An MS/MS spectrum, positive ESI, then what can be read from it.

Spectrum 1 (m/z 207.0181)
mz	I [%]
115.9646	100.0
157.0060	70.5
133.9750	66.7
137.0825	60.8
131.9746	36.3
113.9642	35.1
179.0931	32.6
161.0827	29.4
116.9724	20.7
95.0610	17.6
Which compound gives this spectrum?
Reads as inorganic or metal-containing ion. A better scan would help confirm this. Retention time: 8.3 min.

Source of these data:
Species: Solanum tuberosum
Mass spectrometer: Orbitrap
Study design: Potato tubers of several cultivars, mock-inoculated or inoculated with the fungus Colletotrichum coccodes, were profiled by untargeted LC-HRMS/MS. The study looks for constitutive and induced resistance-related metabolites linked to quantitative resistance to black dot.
Extract: methanol with 1% acetic acid
Material: tuber skin (periderm)
